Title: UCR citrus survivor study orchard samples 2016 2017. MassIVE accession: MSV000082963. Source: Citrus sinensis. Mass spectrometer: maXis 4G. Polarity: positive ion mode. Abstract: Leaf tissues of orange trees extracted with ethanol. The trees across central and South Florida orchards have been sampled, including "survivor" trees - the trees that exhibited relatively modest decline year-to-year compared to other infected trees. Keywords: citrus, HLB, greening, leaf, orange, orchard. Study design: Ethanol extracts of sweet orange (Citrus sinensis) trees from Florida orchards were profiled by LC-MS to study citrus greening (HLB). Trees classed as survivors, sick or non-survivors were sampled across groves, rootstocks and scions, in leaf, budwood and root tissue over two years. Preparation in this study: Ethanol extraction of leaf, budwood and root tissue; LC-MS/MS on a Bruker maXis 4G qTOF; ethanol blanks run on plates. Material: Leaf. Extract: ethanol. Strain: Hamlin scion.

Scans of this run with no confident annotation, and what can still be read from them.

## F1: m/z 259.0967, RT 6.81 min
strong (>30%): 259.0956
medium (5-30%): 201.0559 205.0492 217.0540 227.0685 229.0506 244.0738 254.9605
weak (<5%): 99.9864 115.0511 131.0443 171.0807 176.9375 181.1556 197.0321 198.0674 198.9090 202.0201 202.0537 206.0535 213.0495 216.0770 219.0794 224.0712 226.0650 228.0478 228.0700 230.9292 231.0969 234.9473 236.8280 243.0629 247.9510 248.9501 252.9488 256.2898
The ion is C15H15O4+.

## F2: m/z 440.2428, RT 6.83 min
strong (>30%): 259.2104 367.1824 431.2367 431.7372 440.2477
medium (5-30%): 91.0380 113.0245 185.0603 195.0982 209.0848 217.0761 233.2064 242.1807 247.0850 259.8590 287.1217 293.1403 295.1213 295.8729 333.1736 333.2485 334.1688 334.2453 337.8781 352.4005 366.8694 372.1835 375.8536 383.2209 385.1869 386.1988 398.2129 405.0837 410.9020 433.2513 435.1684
Small ions: 113.0245 C5H5O3+, 91.0380 C3H7O3+.

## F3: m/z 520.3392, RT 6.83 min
strong (>30%): 184.0737 [C5H15NO4P+] 520.3403 [C26H51NO7P+ precursor]
medium (5-30%): 124.9956 131.0047 131.0473 136.1211 137.1331 [C10H17+] 158.9996 185.0781 237.9595 253.1844 262.2368 [C14H32NO3+] 263.2434 264.2443 264.9240 269.1078 297.9018 336.1915 [C15H31NO5P+] 337.2230 337.2716 [C21H37O3+] 350.4159 367.1079 376.8379 385.1827 389.3455 395.8391 420.8713 422.1965 462.9524 468.3255 473.2523 489.2146 507.4959 507.7404
weak (<5%): 93.0711 [C7H9+] 305.1755
Tentatively the lipid LPC 18:2 (C26H50NO7P, [M+H]+).

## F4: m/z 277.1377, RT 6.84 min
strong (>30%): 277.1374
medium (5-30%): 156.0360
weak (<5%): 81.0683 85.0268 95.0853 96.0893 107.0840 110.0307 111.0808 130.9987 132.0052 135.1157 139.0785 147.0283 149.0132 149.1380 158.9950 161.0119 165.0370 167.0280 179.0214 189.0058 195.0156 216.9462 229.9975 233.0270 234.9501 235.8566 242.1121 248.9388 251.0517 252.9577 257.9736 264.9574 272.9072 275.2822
Small ions: 95.0853 C7H11+.

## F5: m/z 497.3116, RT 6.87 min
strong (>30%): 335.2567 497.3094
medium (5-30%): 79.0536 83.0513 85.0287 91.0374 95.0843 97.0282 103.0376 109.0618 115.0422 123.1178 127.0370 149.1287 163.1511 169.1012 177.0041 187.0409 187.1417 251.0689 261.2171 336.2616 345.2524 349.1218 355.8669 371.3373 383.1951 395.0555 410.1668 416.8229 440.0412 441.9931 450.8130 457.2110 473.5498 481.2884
Ion formula probably C27H45O8+.

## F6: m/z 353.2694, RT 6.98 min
strong (>30%): 261.2221 [C18H29O+ loss of C3H8O3] 353.2693 [C21H37O4+ precursor]
medium (5-30%): 79.0535 [C6H7+] 91.0528 [C7H7+] 93.0647 95.0852 [C7H11+] 107.0770 109.0827 109.0998 [C8H13+] 121.1019 [C9H13+] 123.1188 133.0878 135.1168 [C10H15+] 145.0987 147.1151 149.1311 [C11H17+] 161.1330 [C12H17+] 163.0967 [C7H15O4+] 163.1466 [C12H19+] 173.1313 [C13H17+] 175.1592 177.1321 187.1444 188.1472 194.9001 220.9356 243.2091 [C18H27+] 244.2125 262.2239 265.9830 266.0233 289.9113 311.2196 [C18H31O4+ loss of C3H6] 326.9178 331.0085 335.1891
Probably MG 18:3, C21H36O4, as [M+H]+.

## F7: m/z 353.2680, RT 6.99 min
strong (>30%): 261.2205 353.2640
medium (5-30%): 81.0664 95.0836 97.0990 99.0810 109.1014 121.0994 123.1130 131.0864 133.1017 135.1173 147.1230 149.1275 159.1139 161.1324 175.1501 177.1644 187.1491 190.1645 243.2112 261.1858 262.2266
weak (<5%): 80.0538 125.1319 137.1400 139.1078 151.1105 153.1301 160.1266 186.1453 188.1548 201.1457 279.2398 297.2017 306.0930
Tentative formulas, best first: C21H37O4+ (score 0.71, explains 62%). If right, neutral C21H36O4, [M+H]+. Assuming C21H37O4+: assigned ions: 261.2205 C18H29O+, 243.2112 C18H27+, 187.1491 C14H19+, 177.1644 C13H21+, 161.1324 C12H17+, 135.1173 C10H15+, 133.1017 C10H13+, 131.0864 C10H11+, 125.1319 C9H17+, 109.1014 C8H13+, 99.0810 C6H11O+. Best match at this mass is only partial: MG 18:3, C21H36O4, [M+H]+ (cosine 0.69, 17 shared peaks). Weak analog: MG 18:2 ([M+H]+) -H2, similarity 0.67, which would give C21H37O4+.

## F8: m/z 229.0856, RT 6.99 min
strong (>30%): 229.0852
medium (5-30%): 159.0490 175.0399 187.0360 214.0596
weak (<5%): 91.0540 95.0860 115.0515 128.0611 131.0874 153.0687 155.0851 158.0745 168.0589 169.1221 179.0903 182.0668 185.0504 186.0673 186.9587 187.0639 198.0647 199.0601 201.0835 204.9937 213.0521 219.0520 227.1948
Ion C14H13O3+, likely [M+H]+ of C14H12O3; structure open.

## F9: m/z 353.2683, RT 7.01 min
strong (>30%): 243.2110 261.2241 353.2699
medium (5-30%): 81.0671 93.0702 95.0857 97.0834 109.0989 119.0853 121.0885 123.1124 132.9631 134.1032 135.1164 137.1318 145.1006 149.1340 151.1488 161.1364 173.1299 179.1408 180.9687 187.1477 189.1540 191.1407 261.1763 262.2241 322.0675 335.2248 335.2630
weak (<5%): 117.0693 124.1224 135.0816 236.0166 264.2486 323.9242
Ion C21H37O4+, likely [M+H]+ of C21H36O4; structure open.

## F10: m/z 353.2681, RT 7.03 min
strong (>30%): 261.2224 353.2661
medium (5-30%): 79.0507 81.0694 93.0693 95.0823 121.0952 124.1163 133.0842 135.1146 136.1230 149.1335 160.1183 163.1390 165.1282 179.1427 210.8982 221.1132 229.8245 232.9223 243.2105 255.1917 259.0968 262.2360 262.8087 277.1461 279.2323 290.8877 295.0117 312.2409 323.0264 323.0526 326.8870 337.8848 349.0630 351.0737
Ion formula probably C21H37O4+.

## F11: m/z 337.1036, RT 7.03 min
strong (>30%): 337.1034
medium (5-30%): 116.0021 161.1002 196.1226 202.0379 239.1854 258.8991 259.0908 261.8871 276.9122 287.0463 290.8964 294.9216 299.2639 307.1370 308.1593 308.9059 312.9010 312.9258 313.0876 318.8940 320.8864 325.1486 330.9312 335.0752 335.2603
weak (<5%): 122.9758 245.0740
Ion formula probably C18H18NaO5+. Another ion of the same compound would help confirm this.

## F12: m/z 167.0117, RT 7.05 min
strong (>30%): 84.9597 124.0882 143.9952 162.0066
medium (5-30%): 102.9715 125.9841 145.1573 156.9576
Probably not a sample metabolite as such: calcium adduct ion, CaC5H7N2O2+.

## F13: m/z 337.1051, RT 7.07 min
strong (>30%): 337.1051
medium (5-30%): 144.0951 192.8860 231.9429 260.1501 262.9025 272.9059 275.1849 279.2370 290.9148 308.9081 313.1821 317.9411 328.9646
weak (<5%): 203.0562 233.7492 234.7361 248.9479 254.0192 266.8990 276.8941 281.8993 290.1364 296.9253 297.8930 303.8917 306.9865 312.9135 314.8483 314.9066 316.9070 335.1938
Ion formula probably C18H18NaO5+. Another ion of the same compound would help confirm this.

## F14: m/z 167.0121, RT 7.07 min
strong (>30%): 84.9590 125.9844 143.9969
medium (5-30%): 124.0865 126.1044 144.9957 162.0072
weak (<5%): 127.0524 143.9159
Reads as inorganic or metal-containing ion.

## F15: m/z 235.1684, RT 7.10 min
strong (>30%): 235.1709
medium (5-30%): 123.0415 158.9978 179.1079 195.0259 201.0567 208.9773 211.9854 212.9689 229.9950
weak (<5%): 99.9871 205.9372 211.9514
The ion is C15H23O2+. This scan alone may not settle the call.

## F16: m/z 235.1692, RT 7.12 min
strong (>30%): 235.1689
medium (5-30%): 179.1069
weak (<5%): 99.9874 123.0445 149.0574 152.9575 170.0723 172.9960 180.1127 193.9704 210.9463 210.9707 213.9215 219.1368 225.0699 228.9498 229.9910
Ion C15H23O2+, likely [M+H]+ of C15H22O2; structure open.
